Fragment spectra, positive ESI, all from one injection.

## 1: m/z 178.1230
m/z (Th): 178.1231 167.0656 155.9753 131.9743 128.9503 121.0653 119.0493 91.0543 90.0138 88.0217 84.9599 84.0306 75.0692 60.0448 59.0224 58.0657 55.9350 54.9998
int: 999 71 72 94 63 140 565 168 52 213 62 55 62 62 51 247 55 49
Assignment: Likely formula C11H15NO ([M+H]+, ion C11H16NO+). A better scan would help confirm this. RT = 107 s.
Peaks: 178.1231 = C11H16NO+ precursor | 121.0653 = C8H9O+ (C3H7N lost) | 119.0493 = C8H7O+ (C3H9N lost) | 91.0543 = C7H7+ (C4H9NO lost) | 60.0448 = C2H6NO+ (C9H10 lost) | 58.0657 = C3H8N+ (C8H8O lost)

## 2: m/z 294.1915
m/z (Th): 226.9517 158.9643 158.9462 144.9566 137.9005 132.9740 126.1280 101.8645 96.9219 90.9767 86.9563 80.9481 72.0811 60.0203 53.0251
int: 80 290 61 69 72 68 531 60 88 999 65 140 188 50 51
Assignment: Tentative composition C13H28NO6+. Much of the strong signal is not assigned to this ion. RT = 157 s

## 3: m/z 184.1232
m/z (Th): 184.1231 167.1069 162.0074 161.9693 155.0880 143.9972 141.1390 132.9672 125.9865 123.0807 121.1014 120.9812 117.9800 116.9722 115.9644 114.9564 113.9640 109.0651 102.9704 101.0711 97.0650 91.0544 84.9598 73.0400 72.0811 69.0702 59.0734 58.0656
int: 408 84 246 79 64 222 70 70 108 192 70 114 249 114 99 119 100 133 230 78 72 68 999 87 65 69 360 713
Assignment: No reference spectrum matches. Formula: undetermined. Low-mass fragments fit 121.1014 C9H13+. RT = 171 s

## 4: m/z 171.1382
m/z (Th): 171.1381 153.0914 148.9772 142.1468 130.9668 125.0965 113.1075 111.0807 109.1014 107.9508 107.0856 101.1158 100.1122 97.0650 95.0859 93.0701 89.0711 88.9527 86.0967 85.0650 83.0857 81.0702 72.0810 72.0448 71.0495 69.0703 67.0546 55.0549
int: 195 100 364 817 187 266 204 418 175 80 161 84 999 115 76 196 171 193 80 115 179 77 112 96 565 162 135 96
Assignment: Likely formula C10H18O2 ([M+H]+, ion C10H19O2+). Much of the strong signal is not assigned to this ion. RT = 179 s

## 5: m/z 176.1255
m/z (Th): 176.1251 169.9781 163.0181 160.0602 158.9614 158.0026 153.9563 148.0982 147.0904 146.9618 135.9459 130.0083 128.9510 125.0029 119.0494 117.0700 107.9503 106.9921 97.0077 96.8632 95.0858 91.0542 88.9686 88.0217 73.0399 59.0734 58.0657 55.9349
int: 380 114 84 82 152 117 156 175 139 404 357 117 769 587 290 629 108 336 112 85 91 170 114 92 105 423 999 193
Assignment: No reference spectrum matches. Formula: undetermined. RT = 180 s

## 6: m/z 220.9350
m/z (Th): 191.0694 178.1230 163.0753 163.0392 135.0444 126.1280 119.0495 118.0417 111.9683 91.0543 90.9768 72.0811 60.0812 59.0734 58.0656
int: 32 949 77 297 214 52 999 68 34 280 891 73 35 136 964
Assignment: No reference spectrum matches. Formula: undetermined. RT = 185 s

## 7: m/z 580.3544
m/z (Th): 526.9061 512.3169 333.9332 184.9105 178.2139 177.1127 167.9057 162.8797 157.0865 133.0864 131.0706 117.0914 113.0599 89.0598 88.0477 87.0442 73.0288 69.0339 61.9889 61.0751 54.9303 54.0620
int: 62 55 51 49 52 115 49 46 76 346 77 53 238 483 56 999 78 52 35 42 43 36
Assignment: Tentative composition C24H54NO14+. Class: Organooxygen compounds. RT = 202 s.
Peaks: 177.1127 = C8H17O4+ | 157.0865 = C8H13O3+ | 133.0864 = C6H13O3+ | 131.0706 = C6H11O3+ | 117.0914 = C6H13O2+ | 113.0599 = C6H9O2+ | 89.0598 = C4H9O2+ | 87.0442 = C4H7O2+ | 73.0288 = C3H5O2+ | 69.0339 = C4H5O+
Candidates for C24H50O14 [M+NH4]+, with the chance of each: OCCOCCOCCOCCOCCOCCOCCOCCOCCOCCOCCOCCOO: 0.20 | OCCOCCOCCOCCOCCOCCOOCCOCCOCCOCCOCCOCCO: 0.04 | other: 0.76

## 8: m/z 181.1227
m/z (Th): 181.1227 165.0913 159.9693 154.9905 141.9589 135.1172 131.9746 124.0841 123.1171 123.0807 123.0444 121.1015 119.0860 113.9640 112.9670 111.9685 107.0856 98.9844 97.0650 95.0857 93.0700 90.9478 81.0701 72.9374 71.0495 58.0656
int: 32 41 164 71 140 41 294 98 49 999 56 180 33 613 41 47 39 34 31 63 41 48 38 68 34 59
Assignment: Tentative composition C11H17O2+. May be an in-source fragment. Much of the strong signal is not assigned to this ion. RT = 211 s

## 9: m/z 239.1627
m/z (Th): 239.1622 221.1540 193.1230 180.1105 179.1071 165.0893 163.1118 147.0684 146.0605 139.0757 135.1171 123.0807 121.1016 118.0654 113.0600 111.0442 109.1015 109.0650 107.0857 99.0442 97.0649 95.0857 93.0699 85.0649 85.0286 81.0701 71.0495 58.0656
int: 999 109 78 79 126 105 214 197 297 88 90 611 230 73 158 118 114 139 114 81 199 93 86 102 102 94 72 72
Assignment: Likely formula C12H24O3 ([M+Na]+, ion C12H24NaO3+). This ion alone may not settle the call. RT = 221 s.
Peaks: 239.1622 = C12H24NaO3+ precursor | 165.0893 = C8H14NaO2+ (C4H10O lost) | 135.1171 = C10H15+ (C2H9NaO3 lost) | 123.0807 = C8H11O+ (C4H13NaO2 lost) | 121.1016 = C9H13+ (C3H11NaO3 lost) | 113.0600 = C6H9O2+ (C6H15NaO lost) | 109.1015 = C8H13+ (C4H11NaO3 lost) | 109.0650 = C7H9O+ (C5H15NaO2 lost) | 107.0857 = C8H11+ (C4H13NaO3 lost) | 99.0442 = C5H7O2+ (C7H17NaO lost) | 97.0649 = C6H9O+ (C6H15NaO2 lost) | 95.0857 = C7H11+ (C5H13NaO3 lost) | 93.0699 = C7H9+ (C5H15NaO3 lost) | 85.0649 = C5H9O+ (C7H15NaO2 lost) | 85.0286 = C4H5O2+ (C8H19NaO lost) | 81.0701 = C6H9+ (C6H15NaO3 lost) | 71.0495 = C4H7O+ (C8H17NaO2 lost)

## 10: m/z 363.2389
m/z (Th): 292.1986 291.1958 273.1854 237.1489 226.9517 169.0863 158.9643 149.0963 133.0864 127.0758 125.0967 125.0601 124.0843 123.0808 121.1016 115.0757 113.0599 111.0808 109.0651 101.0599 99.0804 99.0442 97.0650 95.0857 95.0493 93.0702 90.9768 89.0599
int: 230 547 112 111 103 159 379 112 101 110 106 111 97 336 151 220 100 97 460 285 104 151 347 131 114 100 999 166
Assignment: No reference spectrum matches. Formula: undetermined. Low-mass fragments fit 149.0963 C10H13O+, 133.0864 C6H13O3+, 127.0758 C7H11O2+, 125.0967 C8H13O+, 125.0601 C7H9O2+, 123.0808 C8H11O+, 121.1016 C9H13+, 115.0757 C6H11O2+, 113.0599 C6H9O2+, 111.0808 C7H11O+, 109.0651 C7H9O+, 101.0599 C5H9O2+, 99.0804 C6H11O+, 99.0442 C5H7O2+, 97.0650 C6H9O+, 95.0857 C7H11+, 95.0493 C6H7O+, 93.0702 C7H9+, 89.0599 C4H9O2+. RT = 221 s

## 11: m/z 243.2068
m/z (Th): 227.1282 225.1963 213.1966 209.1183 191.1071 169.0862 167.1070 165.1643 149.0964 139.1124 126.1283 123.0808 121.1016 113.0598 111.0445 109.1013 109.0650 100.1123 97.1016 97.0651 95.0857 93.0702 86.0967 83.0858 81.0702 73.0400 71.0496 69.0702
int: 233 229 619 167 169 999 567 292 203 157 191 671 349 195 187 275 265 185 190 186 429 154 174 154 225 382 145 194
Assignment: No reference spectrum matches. Formula: undetermined. Neutral losses: H2O to 225.1963, CH2O to 213.1966. Low-mass fragments fit 165.1643 C12H21+, 139.1124 C9H15O+, 126.1283 C8H16N+, 121.1016 C9H13+, 113.0598 C6H9O2+, 109.1013 C8H13+, 100.1123 C6H14N+, 97.1016 C7H13+, 97.0651 C6H9O+, 95.0857 C7H11+, 93.0702 C7H9+, 86.0967 C5H12N+, 83.0858 C6H11+, 81.0702 C6H9+, 73.0400 C2H5N2O+, 71.0496 C4H7O+, 69.0702 C5H9+. RT = 223 s

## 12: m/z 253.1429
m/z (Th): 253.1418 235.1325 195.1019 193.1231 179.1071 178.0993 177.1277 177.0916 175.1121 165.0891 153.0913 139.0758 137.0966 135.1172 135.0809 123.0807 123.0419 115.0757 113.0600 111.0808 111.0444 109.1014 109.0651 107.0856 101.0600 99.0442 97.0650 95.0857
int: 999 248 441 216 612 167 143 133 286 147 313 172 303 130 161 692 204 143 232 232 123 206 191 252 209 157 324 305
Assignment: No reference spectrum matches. Formula: undetermined. Neutral losses: H2O to 235.1325, C2H4O2 to 193.1231, C6H10O4 to 107.0856. Low-mass fragments fit 153.0913 C9H13O2+, 139.0758 C8H11O2+, 137.0966 C9H13O+, 135.1172 C10H15+, 135.0809 C9H11O+, 123.0807 C8H11O+, 115.0757 C6H11O2+, 113.0600 C6H9O2+, 111.0808 C7H11O+, 111.0444 C6H7O2+, 109.1014 C8H13+, 109.0651 C7H9O+, 107.0856 C8H11+, 101.0600 C5H9O2+, 99.0442 C5H7O2+, 97.0650 C6H9O+, 95.0857 C7H11+. RT = 224 s

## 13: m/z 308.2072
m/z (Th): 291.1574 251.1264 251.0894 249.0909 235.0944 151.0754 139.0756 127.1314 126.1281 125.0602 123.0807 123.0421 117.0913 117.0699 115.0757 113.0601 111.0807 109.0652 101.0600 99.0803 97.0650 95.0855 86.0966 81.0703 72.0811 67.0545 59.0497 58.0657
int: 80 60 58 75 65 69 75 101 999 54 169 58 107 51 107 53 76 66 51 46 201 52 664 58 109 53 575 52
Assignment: Tentative composition C14H30NO6+. RT = 225 s.
Peaks: 151.0754 = C9H11O2+ (C5H19NO4 lost) | 139.0756 = C8H11O2+ (C6H19NO4 lost) | 126.1281 = C8H16N+ (C6H14O6 lost) | 125.0602 = C7H9O2+ (C7H21NO4 lost) | 123.0807 = C8H11O+ (C6H19NO5 lost) | 117.0913 = C6H13O2+ (C8H17NO4 lost) | 117.0699 = C9H9+ (C5H21NO6 lost) | 115.0757 = C6H11O2+ (C8H19NO4 lost) | 113.0601 = C6H9O2+ (C8H21NO4 lost) | 111.0807 = C7H11O+ (C7H19NO5 lost) | 109.0652 = C7H9O+ (C7H21NO5 lost) | 101.0600 = C5H9O2+ | 99.0803 = C6H11O+ | 97.0650 = C6H9O+ | 95.0855 = C7H11+ | 86.0966 = C5H12N+ | 81.0703 = C6H9+ | 72.0811 = C4H10N+ | 67.0545 = C5H7+ | 59.0497 = C3H7O+ | 58.0657 = C3H8N+

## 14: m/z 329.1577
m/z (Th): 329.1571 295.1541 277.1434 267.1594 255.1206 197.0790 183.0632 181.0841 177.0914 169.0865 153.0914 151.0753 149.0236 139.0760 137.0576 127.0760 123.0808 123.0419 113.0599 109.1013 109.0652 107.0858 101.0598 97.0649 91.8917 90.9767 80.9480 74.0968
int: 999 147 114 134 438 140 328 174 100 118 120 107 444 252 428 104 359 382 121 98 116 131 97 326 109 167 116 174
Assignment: Likely formula C14H26O7 ([M+Na]+, ion C14H26NaO7+). A better scan would help confirm this. RT = 228 s.
Peaks: 329.1571 = C14H26NaO7+ precursor | 255.1206 = C11H20NaO5+ (C3H6O2 lost) | 197.0790 = C8H14NaO4+ (C6H12O3 lost) | 183.0632 = C7H12NaO4+ (C7H14O3 lost) | 181.0841 = C8H14NaO3+ (C6H12O4 lost) | 177.0914 = C11H13O2+ (C3H13NaO5 lost) | 169.0865 = C9H13O3+ (C5H13NaO4 lost) | 153.0914 = C9H13O2+ (C5H13NaO5 lost) | 151.0753 = C9H11O2+ (C5H15NaO5 lost) | 149.0236 = C8H5O3+ (C6H21NaO4 lost) | 139.0760 = C8H11O2+ (C6H15NaO5 lost) | 137.0576 = C6H10NaO2+ (C8H16O5 lost) | 127.0760 = C7H11O2+ | 123.0808 = C8H11O+ | 123.0419 = C5H8NaO2+ | 113.0599 = C6H9O2+ | 109.1013 = C8H13+ | 109.0652 = C7H9O+ | 107.0858 = C8H11+ | 101.0598 = C5H9O2+ | 97.0649 = C6H9O+

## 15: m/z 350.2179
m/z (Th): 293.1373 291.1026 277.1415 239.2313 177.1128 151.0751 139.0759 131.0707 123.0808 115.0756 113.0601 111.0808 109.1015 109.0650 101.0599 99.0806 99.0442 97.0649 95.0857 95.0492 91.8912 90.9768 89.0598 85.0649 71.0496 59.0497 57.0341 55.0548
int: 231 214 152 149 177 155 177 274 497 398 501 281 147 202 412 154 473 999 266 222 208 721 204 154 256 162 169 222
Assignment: Tentative composition C16H32NO7+. RT = 230 s.
Peaks: 177.1128 = C8H17O4+ (C8H15NO3 lost) | 151.0751 = C9H11O2+ (C7H21NO5 lost) | 139.0759 = C8H11O2+ | 131.0707 = C6H11O3+ | 123.0808 = C8H11O+ | 115.0756 = C6H11O2+ | 113.0601 = C6H9O2+ | 111.0808 = C7H11O+ | 109.1015 = C8H13+ | 109.0650 = C7H9O+ | 101.0599 = C5H9O2+ | 99.0806 = C6H11O+ | 99.0442 = C5H7O2+ | 97.0649 = C6H9O+ | 95.0857 = C7H11+ | 95.0492 = C6H7O+ | 89.0598 = C4H9O2+ | 85.0649 = C5H9O+ | 71.0496 = C4H7O+ | 59.0497 = C3H7O+ | 57.0341 = C3H5O+ | 55.0548 = C4H7+

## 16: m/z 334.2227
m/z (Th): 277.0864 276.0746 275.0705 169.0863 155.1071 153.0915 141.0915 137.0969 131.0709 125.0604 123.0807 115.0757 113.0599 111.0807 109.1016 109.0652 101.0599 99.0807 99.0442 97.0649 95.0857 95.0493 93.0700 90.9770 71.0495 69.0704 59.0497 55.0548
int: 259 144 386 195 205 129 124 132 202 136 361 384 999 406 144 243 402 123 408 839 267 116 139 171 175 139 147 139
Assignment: Likely formula C16H28O6 ([M+NH4]+, ion C16H32NO6+). RT = 238 s.
Peaks: 169.0863 = C9H13O3+ (C7H19NO3 lost) | 155.1071 = C9H15O2+ (C7H17NO4 lost) | 153.0915 = C9H13O2+ (C7H19NO4 lost) | 141.0915 = C8H13O2+ (C8H19NO4 lost) | 137.0969 = C9H13O+ (C7H19NO5 lost) | 131.0709 = C6H11O3+ | 125.0604 = C7H9O2+ | 123.0807 = C8H11O+ | 115.0757 = C6H11O2+ | 113.0599 = C6H9O2+ | 111.0807 = C7H11O+ | 109.1016 = C8H13+ | 109.0652 = C7H9O+ | 101.0599 = C5H9O2+ | 99.0807 = C6H11O+ | 99.0442 = C5H7O2+ | 97.0649 = C6H9O+ | 95.0857 = C7H11+ | 95.0493 = C6H7O+ | 93.0700 = C7H9+ | 71.0495 = C4H7O+ | 69.0704 = C5H9+ | 59.0497 = C3H7O+ | 55.0548 = C4H7+

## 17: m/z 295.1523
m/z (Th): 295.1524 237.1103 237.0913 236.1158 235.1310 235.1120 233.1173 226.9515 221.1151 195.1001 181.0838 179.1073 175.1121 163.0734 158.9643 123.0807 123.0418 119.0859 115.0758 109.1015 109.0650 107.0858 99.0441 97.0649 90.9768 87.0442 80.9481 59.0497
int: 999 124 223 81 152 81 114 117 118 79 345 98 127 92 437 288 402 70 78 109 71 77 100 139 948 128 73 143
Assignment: Likely formula C14H24O5 ([M+Na]+, ion C14H24NaO5+). This ion alone may not settle the call. RT = 242 s.
Peaks: 295.1524 = C14H24NaO5+ precursor | 237.1103 = C11H18NaO4+ (C3H6O lost) | 235.1310 = C12H20NaO3+ (C2H4O2 lost) | 221.1151 = C11H18NaO3+ (C3H6O2 lost) | 195.1001 = C9H16NaO3+ (C5H8O2 lost) | 181.0838 = C8H14NaO3+ (C6H10O2 lost) | 179.1073 = C11H15O2+ (C3H9NaO3 lost) | 175.1121 = C12H15O+ (C2H9NaO4 lost) | 163.0734 = C8H12NaO2+ (C6H12O3 lost) | 123.0807 = C8H11O+ (C6H13NaO4 lost) | 123.0418 = C5H8NaO2+ (C9H16O3 lost) | 119.0859 = C9H11+ (C5H13NaO5 lost) | 115.0758 = C6H11O2+ (C8H13NaO3 lost) | 109.1015 = C8H13+ (C6H11NaO5 lost) | 109.0650 = C7H9O+ (C7H15NaO4 lost) | 107.0858 = C8H11+ (C6H13NaO5 lost) | 99.0441 = C5H7O2+ (C9H17NaO3 lost) | 97.0649 = C6H9O+ (C8H15NaO4 lost) | 87.0442 = C4H7O2+ | 59.0497 = C3H7O+

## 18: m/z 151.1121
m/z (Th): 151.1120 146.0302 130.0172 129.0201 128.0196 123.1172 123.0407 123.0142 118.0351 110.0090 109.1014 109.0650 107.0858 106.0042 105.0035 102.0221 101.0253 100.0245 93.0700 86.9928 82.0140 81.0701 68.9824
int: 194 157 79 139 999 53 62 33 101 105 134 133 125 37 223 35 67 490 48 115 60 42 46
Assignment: The ion is C10H15O+. Much of the strong signal is not assigned to this ion. RT = 242 s

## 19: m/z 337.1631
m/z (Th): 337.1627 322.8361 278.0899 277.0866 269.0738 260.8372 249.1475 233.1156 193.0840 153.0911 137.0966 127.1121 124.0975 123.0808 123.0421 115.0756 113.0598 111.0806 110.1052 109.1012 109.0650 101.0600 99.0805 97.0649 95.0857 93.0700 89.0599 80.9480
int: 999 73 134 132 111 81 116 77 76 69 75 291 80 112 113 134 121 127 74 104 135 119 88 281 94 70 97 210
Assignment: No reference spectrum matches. Formula: undetermined. Neutral losses: C3H9N to 278.0899. Low-mass fragments fit 137.0966 C9H13O+, 127.1121 C8H15O+, 123.0808 C8H11O+, 115.0756 C6H11O2+, 113.0598 C6H9O2+, 111.0806 C7H11O+, 109.1012 C8H13+, 109.0650 C7H9O+, 101.0600 C5H9O2+, 99.0805 C6H11O+, 97.0649 C6H9O+, 95.0857 C7H11+, 93.0700 C7H9+, 89.0599 C4H9O2+. RT = 244 s

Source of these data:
Instrument: Q Exactive
Run details: run type: blank
Study: Nicotine Feeding Response Metabolomics
Repository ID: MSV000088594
